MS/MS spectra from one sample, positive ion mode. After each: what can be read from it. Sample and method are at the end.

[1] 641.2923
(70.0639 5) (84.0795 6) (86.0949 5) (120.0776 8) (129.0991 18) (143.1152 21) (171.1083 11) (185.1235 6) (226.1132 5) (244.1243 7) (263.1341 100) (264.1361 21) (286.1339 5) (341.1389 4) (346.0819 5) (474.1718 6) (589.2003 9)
Low-mass fragments fit 86.0949 C5H12N+, 84.0795 C5H10N+, 70.0639 C4H8N+. No confident formula. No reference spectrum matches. It comes off at 3.8 min.

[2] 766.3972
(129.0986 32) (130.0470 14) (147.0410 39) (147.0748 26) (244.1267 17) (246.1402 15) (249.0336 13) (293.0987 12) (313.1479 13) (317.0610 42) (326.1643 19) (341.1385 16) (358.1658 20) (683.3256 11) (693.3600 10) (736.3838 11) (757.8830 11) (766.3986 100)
Mass differences fit CH2O to 736.3838. No confident formula. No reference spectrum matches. It comes off at 3.4 min.

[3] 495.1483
(137.0575 4) (144.0823 3) (145.0494 4) [C6H9O4+] (147.0423 23) (148.0472 5) (149.0472 8) (203.0523 5) (331.0987 4) (435.1245 5) [C19H24NaO10+ loss of C2H4O2] (492.1282 5) (493.0928 3) (495.1463 100) [precursor]
Ion C21H28NaO12+, likely [M+Na]+ of C21H28O12; structure open. Another ion of the same compound would help confirm this. Confidence 0.82. It comes off at 1.5 min.

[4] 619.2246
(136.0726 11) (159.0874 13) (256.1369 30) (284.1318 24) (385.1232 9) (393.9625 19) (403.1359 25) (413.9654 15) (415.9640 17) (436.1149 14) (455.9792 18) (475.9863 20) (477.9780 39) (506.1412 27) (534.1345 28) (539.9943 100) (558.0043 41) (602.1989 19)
Mass differences fit NH3 to 602.1989. No confident formula. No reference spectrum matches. It comes off at 3.7 min.

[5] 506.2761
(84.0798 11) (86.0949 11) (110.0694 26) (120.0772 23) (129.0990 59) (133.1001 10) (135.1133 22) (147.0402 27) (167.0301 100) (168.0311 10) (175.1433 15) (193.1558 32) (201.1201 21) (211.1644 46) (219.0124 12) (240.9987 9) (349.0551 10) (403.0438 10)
Low-mass fragments fit 86.0949 C5H12N+, 84.0798 C5H10N+. No confident formula. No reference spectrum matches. It comes off at 3.4 min.

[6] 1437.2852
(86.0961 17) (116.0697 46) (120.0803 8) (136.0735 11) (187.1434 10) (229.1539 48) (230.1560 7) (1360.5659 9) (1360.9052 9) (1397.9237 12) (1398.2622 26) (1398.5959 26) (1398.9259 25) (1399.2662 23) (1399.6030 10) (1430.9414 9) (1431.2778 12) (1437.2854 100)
Low-mass fragments fit 116.0697 C5H10NO2+, 86.0961 C5H12N+. No confident formula. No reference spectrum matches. It comes off at 4.8 min.

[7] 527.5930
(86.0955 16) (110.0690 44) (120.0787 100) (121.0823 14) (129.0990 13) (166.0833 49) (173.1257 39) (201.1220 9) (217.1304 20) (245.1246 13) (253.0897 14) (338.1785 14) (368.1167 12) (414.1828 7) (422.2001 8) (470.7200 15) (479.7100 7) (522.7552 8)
Low-mass fragments fit 86.0955 C5H12N+. No confident formula. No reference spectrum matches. It comes off at 4.2 min.

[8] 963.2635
(147.0406 5) (293.0984 5) [C15H17O6+] (317.0605 100) (318.0635 16) (331.0756 4) (479.1114 19) (801.2134 15) [C38H41O19+] (802.2172 5) (963.2631 9) [precursor]
Ion C44H51O24+, likely [M]+ of C44H51O24; structure open. This scan alone may not settle the call. Confidence 0.75. It comes off at 3.3 min.
Structure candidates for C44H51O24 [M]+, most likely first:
  24% COc1cc(C=CC(=O)OC2C(C)OC(OCC3OC(Oc4cc5c(OC6OC(CO)C(O)C(O)C6O)cc(O)cc5[o+]c4-c4cc(O)c(O)c(OC)c4)C(O)C(O)C3O)C(O)C2O)ccc1O
  3% COc1ccc(C=CC(=O)OC2C(C)OC(OCC3OC(Oc4cc5c(OC6OC(CO)C(O)C(O)C6O)cc(O)cc5[o+]c4-c4cc(O)c(O)c(OC)c4)C(O)C(O)C3O)C(O)C2O)cc1O
  3% COc1cc(C=CC(=O)OC2C(O)C(C)OC(OC3C(CO)OC(Oc4cc5c(OC6OC(CO)C(O)C(O)C6O)cc(O)cc5[o+]c4-c4cc(O)c(O)c(OC)c4)C(O)C3O)C2O)ccc1O
  70% none of these

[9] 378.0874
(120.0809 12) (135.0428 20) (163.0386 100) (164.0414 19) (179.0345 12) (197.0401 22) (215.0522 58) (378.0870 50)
No confident formula. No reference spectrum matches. It comes off at 2.1 min.

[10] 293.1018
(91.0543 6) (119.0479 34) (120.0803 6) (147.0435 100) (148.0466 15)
Mass differences fit C6H10O4 to 147.0435. Low-mass fragments fit 91.0543 C7H7+. No confident formula. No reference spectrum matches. It comes off at 1.5 min.

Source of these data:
Species: Solanum tuberosum
MS platform: maXis
Preparation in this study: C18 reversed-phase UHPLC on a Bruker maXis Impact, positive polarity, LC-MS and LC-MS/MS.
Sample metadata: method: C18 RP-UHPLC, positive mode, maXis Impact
Dataset: Food potato 2018
Tags: Food, potato
